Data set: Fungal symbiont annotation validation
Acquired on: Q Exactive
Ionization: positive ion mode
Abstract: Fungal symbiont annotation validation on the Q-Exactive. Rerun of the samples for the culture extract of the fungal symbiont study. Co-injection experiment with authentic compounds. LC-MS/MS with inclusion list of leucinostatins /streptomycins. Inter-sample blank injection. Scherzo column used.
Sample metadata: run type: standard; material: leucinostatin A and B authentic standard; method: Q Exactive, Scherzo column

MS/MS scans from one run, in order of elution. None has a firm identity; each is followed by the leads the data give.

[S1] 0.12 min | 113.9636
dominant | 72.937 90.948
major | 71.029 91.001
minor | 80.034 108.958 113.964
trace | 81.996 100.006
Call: Likely iron adduct ion: FeC2H4NO+. Estimated probability 0.97.

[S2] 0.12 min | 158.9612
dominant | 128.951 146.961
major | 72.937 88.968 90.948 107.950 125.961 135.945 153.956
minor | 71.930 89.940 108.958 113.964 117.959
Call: Reads as inorganic or metal-containing ion. Estimated probability 0.80.

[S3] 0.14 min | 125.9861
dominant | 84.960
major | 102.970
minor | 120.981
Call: Likely calcium adduct ion: CaC3H4NO2+. Estimated probability 0.65.

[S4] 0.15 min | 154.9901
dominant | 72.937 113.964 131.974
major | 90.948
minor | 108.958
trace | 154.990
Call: Reads as inorganic or metal-containing ion. Estimated probability 0.80.

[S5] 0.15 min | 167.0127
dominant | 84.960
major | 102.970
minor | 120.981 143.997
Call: Reads as inorganic or metal-containing ion. Estimated probability 0.80.

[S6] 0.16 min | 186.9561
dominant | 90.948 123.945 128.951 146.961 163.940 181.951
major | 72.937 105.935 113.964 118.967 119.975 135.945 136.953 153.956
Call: Reads as inorganic or metal-containing ion. Estimated probability 0.80.

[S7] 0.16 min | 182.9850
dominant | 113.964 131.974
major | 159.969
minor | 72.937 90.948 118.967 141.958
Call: Reads as inorganic or metal-containing ion. Estimated probability 0.80.

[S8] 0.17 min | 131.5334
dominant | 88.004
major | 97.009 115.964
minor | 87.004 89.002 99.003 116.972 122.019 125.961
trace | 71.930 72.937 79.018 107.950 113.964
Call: Reads as inorganic or metal-containing ion. This scan alone may not settle the call. Estimated probability 0.78.

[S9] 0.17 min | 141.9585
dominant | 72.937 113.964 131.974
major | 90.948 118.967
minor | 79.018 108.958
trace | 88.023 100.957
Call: Reads as inorganic or metal-containing ion. Estimated probability 0.80.

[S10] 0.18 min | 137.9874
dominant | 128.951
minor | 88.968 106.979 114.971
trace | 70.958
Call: Reads as inorganic or metal-containing ion. Estimated probability 0.80.

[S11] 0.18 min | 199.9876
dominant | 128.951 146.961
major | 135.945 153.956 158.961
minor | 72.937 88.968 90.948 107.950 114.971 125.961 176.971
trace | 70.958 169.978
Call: Reads as inorganic or metal-containing ion. Estimated probability 0.80.

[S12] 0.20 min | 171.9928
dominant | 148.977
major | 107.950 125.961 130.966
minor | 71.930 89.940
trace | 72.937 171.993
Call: Reads as inorganic or metal-containing ion. Estimated probability 0.80.

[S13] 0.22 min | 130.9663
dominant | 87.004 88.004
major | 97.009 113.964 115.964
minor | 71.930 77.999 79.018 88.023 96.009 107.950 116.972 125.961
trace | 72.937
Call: Likely iron adduct ion: FeC2H5NO2+. This scan alone may not settle the call. Estimated probability 0.95.

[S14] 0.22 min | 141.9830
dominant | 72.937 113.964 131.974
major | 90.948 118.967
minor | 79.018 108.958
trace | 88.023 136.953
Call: Reads as inorganic or metal-containing ion. Estimated probability 0.80.

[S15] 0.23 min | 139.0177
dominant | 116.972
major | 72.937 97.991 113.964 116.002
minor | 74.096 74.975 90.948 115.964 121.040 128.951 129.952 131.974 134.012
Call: Reads as inorganic or metal-containing ion. Estimated probability 0.80.

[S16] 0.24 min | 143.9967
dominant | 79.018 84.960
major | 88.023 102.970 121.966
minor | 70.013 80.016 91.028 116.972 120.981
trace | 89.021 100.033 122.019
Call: Reads as inorganic or metal-containing ion. This scan alone may not settle the call. Estimated probability 0.78.

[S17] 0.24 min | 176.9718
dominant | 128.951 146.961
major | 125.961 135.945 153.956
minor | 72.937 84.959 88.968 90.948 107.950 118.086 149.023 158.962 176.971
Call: Reads as inorganic or metal-containing ion. Estimated probability 0.80.

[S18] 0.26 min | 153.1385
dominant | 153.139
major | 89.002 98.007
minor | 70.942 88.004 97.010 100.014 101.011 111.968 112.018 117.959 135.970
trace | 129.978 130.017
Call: Ion formula probably C9H17N2+. This ion alone may not settle the call.

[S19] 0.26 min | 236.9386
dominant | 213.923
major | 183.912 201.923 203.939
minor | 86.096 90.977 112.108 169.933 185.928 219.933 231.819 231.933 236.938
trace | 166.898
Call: Reads as inorganic or metal-containing ion. Estimated probability 0.80.

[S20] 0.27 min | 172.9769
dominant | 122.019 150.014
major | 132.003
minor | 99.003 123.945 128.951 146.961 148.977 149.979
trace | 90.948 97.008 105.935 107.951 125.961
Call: Reads as inorganic or metal-containing ion. Estimated probability 0.80.

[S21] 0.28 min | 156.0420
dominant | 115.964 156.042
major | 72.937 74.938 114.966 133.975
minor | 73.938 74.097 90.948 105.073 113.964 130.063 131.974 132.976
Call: Reads as inorganic or metal-containing ion. Estimated probability 0.80.

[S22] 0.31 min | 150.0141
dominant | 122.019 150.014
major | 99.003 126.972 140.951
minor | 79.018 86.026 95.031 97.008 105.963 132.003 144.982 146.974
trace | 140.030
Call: Mass differences fit H2O to 132.003, CO to 122.019.

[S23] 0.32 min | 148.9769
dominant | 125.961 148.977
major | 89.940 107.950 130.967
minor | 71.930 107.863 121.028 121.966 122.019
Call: Reads as inorganic or metal-containing ion. Estimated probability 0.80.

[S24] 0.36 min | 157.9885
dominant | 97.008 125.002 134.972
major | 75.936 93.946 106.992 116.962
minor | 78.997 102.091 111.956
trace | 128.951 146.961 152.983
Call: Likely calcium adduct ion: CaC5H5NONa+. Estimated probability 0.66.

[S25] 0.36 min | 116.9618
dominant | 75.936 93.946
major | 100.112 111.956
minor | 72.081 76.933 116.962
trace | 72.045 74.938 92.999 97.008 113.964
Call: Reads as inorganic or metal-containing ion. This scan alone may not settle the call. Estimated probability 0.78.

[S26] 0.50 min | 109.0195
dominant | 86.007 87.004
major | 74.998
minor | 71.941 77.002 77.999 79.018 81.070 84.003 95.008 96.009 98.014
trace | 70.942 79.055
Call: No annotation.

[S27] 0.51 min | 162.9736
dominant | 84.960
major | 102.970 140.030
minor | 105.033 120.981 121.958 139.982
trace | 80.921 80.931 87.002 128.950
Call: Reads as inorganic or metal-containing ion. Estimated probability 0.80.

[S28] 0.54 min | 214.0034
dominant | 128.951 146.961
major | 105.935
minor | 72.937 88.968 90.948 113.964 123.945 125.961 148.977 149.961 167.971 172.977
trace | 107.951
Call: Reads as inorganic or metal-containing ion. Estimated probability 0.80.

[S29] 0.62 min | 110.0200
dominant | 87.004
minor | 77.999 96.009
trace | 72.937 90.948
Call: Likely magnesium adduct ion: MgC2H4N3O+. Estimated probability 0.92.
